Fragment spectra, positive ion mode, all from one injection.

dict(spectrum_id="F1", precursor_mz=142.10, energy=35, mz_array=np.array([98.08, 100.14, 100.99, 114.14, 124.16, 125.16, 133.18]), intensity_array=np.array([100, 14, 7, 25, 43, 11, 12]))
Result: Ion formula probably C6H12N3O+. This scan alone may not settle the call. It comes off at 14.8 min.

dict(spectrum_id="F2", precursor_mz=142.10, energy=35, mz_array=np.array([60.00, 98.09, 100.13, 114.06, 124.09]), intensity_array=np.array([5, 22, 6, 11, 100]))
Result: Ion formula probably C6H12N3O+. Confidence 0.58. It comes off at 15.2 min.
Chance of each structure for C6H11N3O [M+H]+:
- Histidinol, NC(CO)Cc1c[nH]cn1 (0.29)
- other (0.71)

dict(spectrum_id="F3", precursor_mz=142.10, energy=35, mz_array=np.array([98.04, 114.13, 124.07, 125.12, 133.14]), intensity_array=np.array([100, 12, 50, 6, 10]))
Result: Ion formula probably C6H12N3O+. This scan alone may not settle the call. It comes off at 14.7 min.

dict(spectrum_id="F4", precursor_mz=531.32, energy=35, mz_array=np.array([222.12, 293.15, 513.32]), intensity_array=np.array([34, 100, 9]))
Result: [M+H]+ of C28H42N4O6; best candidate, uncertain: Kukoamine A, O=C(CCc1ccc(O)c(O)c1)NCCCNCCCCNCCCNC(=O)CCc1ccc(O)c(O)c1. Confidence 0.56. It comes off at 14.7 min.
Chance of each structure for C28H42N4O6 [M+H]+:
- Kukoamine A, O=C(CCc1ccc(O)c(O)c1)NCCCNCCCCNCCCNC(=O)CCc1ccc(O)c(O)c1 (0.56)
- other (0.44)

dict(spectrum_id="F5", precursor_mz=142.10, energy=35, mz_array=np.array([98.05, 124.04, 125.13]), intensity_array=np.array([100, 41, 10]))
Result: Ion formula probably C6H12N3O+. This scan alone may not settle the call. Confidence 0.70. It comes off at 14.8 min.
Chance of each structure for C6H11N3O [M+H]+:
- Histidinol, NC(CO)Cc1c[nH]cn1 (0.07)
- Cc1nn(C)c(CO)c1N (in silico) (0.03)
- (4-amino-1,5-dimethylimidazol-2-yl)methanol, Cc1c(N)nc(CO)n1C (0.03)
- other (0.87)

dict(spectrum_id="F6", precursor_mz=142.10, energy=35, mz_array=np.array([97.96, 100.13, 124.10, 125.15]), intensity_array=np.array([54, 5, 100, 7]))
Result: Ion formula C6H12N3O+; adduct and structure open. This scan alone may not settle the call. It comes off at 15.2 min.

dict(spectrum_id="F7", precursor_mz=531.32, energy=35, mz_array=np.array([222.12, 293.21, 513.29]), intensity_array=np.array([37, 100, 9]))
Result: [M+H]+ of C28H42N4O6; best candidate, uncertain: Kukoamine A, O=C(CCc1ccc(O)c(O)c1)NCCCNCCCCNCCCNC(=O)CCc1ccc(O)c(O)c1. Confidence 0.56. It comes off at 14.7 min.
Chance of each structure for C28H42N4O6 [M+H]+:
- Kukoamine A, O=C(CCc1ccc(O)c(O)c1)NCCCNCCCCNCCCNC(=O)CCc1ccc(O)c(O)c1 (0.56)
- other (0.44)

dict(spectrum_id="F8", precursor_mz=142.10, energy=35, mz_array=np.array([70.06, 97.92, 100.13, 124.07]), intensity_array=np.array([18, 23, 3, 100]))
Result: Ion formula C6H12N3O+; adduct and structure open. This scan alone may not settle the call. It comes off at 15.1 min.

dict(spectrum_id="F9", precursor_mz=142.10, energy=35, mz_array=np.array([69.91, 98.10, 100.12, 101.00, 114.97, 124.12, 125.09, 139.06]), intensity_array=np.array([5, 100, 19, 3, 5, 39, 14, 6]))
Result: Ion formula C6H12N3O+; adduct and structure open. This scan alone may not settle the call. It comes off at 15.3 min.

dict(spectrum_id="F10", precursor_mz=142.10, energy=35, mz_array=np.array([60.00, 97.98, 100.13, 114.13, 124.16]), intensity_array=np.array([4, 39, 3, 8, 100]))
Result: Ion formula C6H12N3O+; adduct and structure open. This scan alone may not settle the call. It comes off at 15.1 min.

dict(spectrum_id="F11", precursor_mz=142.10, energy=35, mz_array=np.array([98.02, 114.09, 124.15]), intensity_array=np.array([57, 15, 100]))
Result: Ion formula C6H12N3O+; adduct and structure open. This scan alone may not settle the call. It comes off at 15.3 min.

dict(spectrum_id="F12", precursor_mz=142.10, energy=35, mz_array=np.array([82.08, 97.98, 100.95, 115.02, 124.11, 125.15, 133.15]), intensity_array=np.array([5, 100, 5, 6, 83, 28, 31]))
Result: Ion formula probably C6H12N3O+. This scan alone may not settle the call. It comes off at 14.7 min.

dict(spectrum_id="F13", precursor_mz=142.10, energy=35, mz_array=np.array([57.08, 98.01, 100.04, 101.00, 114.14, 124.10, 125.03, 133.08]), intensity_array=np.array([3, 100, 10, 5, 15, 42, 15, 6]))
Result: Ion formula C6H12N3O+; adduct and structure open. This scan alone may not settle the call. It comes off at 15.4 min.

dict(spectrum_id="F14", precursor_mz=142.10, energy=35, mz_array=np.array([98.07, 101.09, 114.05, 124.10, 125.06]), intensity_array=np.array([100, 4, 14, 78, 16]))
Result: Ion formula probably C6H12N3O+. This scan alone may not settle the call. It comes off at 14.6 min.

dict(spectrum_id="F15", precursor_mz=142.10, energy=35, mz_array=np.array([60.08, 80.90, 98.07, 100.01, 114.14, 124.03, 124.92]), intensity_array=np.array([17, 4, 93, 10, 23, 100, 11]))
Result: Ion formula C6H12N3O+; adduct and structure open. This scan alone may not settle the call. It comes off at 15.3 min.

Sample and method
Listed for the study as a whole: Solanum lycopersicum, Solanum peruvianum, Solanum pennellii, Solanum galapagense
Mass spectrometer: LTQ-FT (Thermo Fisher Scientific)
This injection: cultivar: LA0372; tissue: fruit; organism: Solanum peruvianum
Title: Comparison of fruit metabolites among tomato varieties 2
